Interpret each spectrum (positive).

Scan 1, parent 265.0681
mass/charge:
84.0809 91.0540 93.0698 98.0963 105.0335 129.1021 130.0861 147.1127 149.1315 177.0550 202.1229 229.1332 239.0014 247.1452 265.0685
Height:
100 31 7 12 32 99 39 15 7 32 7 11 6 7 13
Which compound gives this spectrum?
Low-mass fragments fit 130.0861 C6H12NO2+, 129.1021 C6H13N2O+, 93.0698 C7H9+, 91.0540 C7H7+, 84.0809 C5H10N+. Formula candidates: C9H17N2O3S2+, score 0.17. RT = 1.1 min

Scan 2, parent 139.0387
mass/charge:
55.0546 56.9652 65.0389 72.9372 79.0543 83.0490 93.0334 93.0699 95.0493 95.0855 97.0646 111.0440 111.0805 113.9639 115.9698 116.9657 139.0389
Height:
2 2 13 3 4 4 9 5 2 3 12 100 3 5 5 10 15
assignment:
- - [C5H5+] - - [C5H7O+] [C6H5O+] - - - - [C6H7O2+] - - - - [C7H7O3+ (precursor)]
What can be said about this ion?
Ion C7H7O3+, likely [M+H]+ of C7H6O3; structure open. (p = 0.85). RT = 1.1 min.
Structure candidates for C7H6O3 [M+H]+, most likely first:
3,4-Dihydroxybenzaldehyde, O=Cc1ccc(O)c(O)c1, p=0.38
2,5-Dihydroxybenzaldehyde, O=Cc1cc(O)ccc1O, p=0.11
2,3-Dihydroxybenzaldehyde, O=Cc1cccc(O)c1O, p=0.10
3,5-Dihydroxybenzaldehyde, O=Cc1cc(O)cc(O)c1, p=0.04
not listed, p=0.37

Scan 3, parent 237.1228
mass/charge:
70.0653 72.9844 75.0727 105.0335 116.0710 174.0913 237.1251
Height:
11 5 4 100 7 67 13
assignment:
[C4H8N+] - - [C7H5O+] [C5H10NO2+] [C11H12NO+] [C12H17N2O3+ (precursor)]
Annotation?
[M+H]+ of C12H16N2O3; best candidate, uncertain: n5-benzoylornithine, NC(CCCNC(=O)c1ccccc1)C(=O)O. (p = 0.66). RT = 1.1 min.
Structure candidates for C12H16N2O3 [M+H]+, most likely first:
n5-benzoylornithine, NC(CCCNC(=O)c1ccccc1)C(=O)O, p=0.66
5-amino-2-benzamidopentanoic acid, NCCCC(NC(=O)c1ccccc1)C(=O)O, p=0.07
not listed, p=0.27

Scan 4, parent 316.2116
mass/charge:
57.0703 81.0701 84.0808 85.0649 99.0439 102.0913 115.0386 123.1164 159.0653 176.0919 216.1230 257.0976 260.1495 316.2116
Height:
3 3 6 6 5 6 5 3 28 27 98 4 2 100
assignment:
- - [C5H10N+] [C5H9O+] [C5H7O2+] [C5H12NO+] [C5H7O3+] - [C7H11O4+] [C7H14NO4+] [C10H18NO4+] - - [C16H30NO5+ (precursor)]
Best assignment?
[M+H]+ of C16H29NO5; best candidate, uncertain: COC(=O)CCC(=O)OCCN1C(C)(C)CC(O)CC1(C)C. (p = 0.66). RT = 1.1 min.
Structure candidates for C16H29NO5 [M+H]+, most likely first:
COC(=O)CCC(=O)OCCN1C(C)(C)CC(O)CC1(C)C, p=0.66
C=C(CC(=O)OC)OOCCN1C(C)(C)CC(O)CC1(C)C, p=0.06
COC(=O)CCC(=O)OCCN1C(C)(C)CCC(O)C1(C)C, p=0.03
not listed, p=0.25

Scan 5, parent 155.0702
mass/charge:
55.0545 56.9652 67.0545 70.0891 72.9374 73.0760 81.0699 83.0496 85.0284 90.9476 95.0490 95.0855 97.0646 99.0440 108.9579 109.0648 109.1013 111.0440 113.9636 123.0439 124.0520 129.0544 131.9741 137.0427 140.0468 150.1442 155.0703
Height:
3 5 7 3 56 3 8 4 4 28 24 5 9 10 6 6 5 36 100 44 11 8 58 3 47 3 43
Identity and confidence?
Ion C8H11O3+, likely [M+H]+ of C8H10O3; structure open. Some main peaks are unassigned, so the spectrum may be mixed. RT = 1.1 min

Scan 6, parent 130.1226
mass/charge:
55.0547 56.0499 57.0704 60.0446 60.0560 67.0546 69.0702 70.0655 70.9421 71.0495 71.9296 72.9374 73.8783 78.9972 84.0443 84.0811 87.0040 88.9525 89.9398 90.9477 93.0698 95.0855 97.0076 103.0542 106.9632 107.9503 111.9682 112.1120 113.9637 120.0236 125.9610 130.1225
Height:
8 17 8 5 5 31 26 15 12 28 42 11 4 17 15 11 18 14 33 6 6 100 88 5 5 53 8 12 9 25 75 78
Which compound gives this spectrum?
Ion C7H16NO+, likely [M+H]+ of C7H15NO; structure open. Some main peaks are unassigned, so the spectrum may be mixed. RT = 1.1 min

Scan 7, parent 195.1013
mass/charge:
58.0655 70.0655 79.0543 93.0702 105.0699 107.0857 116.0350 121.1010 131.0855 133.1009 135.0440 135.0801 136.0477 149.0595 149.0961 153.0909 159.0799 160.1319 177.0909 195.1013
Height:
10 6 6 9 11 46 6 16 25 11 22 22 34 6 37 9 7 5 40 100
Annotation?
Precursor loses H2O to 177.0909, CH2O2 to 149.0961, C2H4O2 to 135.0801, CH2O2 + H2O to 131.0855. Low-mass fragments fit 153.0909 C9H13O2+, 149.0961 C10H13O+, 135.0801 C9H11O+, 133.1009 C10H13+, 131.0855 C10H11+, 121.1010 C9H13+, 107.0857 C8H11+, 105.0699 C8H9+, 93.0702 C7H9+, 79.0543 C6H7+, 70.0655 C4H8N+, 58.0655 C3H8N+. RT = 1.1 min

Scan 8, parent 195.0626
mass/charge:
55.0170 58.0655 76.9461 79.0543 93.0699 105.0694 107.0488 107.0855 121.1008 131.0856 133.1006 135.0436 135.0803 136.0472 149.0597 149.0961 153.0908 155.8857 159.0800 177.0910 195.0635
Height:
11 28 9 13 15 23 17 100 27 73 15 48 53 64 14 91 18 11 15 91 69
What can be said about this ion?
Tentative composition C8H12NaO4+. RT = 1.1 min

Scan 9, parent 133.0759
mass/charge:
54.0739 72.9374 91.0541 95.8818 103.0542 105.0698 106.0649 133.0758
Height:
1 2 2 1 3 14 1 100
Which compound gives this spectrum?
The ion is C8H9N2+. RT = 1.2 min

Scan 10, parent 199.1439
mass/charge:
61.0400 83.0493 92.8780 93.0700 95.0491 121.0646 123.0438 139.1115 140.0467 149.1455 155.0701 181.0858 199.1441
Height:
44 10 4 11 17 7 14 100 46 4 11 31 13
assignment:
- [C5H7O+] - [C7H9+] [C6H7O+] [C8H9O+] - [C9H15O+] - - - - [C10H19N2O2+ (precursor)]
Annotation?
Tentative composition C10H19N2O2+. (p = 0.74). RT = 1.2 min.
Structure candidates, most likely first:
6-hexyl-1,3-diazinane-2,4-dione, CCCCCCC1CC(=O)NC(=O)N1 as [M+H]+, p=0.08
Hexapropymate, C#CCC1(OC(N)=O)CCCCC1 as [M+NH4]+, p=0.07
6,6,8-trimethyl-1,3-diazonane-2,4-dione, CC1CNC(=O)NC(=O)CC(C)(C)C1 as [M+H]+, p=0.05
not listed, p=0.80

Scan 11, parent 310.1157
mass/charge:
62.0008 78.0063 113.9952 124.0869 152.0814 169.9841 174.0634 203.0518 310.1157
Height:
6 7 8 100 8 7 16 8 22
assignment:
[C2HNNa+] - - [C6H10N3+] [C7H10N3O+] - [C7H9N3NaO+] - [C15H17N3NaO3+ (precursor)]
Identity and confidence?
Ion C15H17N3NaO3+, likely [M+Na]+ of C15H17N3O3; structure open. Another ion of the same compound would help confirm this. (p = 0.72). RT = 1.2 min

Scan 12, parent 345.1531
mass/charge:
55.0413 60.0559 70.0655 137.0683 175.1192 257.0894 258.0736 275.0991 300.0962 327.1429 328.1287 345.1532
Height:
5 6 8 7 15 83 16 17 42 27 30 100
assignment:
- - [C4H8N+] [C5H10N2NaO+] [C6H15N4O2+] [C12H14N2NaO3+] [C12H13NNaO4+] - [C13H15N3NaO4+] [C15H20N4NaO3+] - [C15H22N4NaO4+ (precursor)]
Best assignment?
Tentative composition C15H22N4NaO4+. Another ion of the same compound would help confirm this. (p = 0.81). RT = 1.2 min

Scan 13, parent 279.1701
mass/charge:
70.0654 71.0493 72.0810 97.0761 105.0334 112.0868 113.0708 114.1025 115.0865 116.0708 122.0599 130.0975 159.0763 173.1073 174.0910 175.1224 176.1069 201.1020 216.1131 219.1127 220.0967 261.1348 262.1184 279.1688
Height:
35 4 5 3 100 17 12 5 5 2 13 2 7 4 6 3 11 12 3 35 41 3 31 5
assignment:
[C4H8N+] - [C4H10N+] - [C7H5O+] - [C5H9N2O+] - [C5H11N2O+] - [C7H8NO+] - [C6H11N2O3+] [C11H13N2+] [C11H12NO+] - [C11H14NO+] [C12H13N2O+] - [C12H15N2O2+] [C12H14NO3+] - - [C15H23N2O3+ (precursor)]
What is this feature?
Tentative composition C15H23N2O3+. (p = 0.53). RT = 1.2 min

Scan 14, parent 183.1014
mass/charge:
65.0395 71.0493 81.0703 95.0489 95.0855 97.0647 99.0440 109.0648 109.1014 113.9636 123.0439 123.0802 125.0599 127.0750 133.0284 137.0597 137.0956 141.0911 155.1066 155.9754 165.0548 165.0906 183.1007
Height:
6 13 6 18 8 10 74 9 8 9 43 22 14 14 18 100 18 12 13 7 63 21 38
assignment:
[C5H5+] [C4H7O+] [C6H9+] [C6H7O+] [C7H11+] [C6H9O+] [C5H7O2+] [C7H9O+] [C8H13+] - [C7H7O2+] [C8H11O+] [C7H9O2+] [C7H11O2+] - [C8H9O2+] [C9H13O+] [C8H13O2+] [C9H15O2+] - - [C10H13O2+] [C10H15O3+ (precursor)]
Best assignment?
Ion C10H15O3+, likely [M+H]+ of C10H14O3; structure open. (p = 0.83). RT = 1.2 min

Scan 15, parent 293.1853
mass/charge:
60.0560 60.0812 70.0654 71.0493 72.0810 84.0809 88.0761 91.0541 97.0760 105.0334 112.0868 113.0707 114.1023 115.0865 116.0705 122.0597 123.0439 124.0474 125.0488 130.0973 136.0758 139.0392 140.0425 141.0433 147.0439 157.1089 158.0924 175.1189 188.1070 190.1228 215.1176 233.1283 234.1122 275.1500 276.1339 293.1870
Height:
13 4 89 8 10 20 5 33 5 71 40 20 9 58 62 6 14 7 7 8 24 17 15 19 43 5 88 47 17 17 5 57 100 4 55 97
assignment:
- - [C4H8N+] [C4H7O+] [C4H10N+] [C5H10N+] [C4H10NO+] [C7H7+] [C5H9N2+] [C7H5O+] - [C5H9N2O+] - [C5H11N2O+] [C5H10NO2+] [C7H8NO+] [C7H7O2+] - - - [C8H10NO+] [C7H7O3+] - - [C9H7O2+] - - - [C12H14NO+] [C12H16NO+] [C13H15N2O+] [C13H17N2O2+] [C13H16NO3+] - - [C16H25N2O3+ (precursor)]
What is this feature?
Tentative composition C16H25N2O3+. A better scan would help confirm this. (p = 0.83). RT = 1.3 min

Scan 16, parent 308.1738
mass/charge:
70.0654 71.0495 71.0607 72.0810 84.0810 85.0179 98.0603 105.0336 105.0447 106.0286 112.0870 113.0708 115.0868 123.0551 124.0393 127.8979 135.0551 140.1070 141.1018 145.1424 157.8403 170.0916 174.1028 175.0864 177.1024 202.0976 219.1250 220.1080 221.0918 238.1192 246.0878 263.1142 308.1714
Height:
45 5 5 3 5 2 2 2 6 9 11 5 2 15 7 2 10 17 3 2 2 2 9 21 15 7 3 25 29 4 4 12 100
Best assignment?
Low-mass fragments fit 174.1028 C10H12N3+, 141.1018 C7H13N2O+, 140.1070 C8H14NO+, 123.0551 C6H7N2O+, 113.0708 C5H9N2O+, 112.0870 C5H10N3+, 105.0447 C6H5N2+, 84.0810 C5H10N+, 72.0810 C4H10N+, 71.0607 C3H7N2+, 71.0495 C4H7O+, 70.0654 C4H8N+. RT = 1.3 min

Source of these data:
Source given for the study: environmental samples
Mass spectrometer: Q Exactive
Preparation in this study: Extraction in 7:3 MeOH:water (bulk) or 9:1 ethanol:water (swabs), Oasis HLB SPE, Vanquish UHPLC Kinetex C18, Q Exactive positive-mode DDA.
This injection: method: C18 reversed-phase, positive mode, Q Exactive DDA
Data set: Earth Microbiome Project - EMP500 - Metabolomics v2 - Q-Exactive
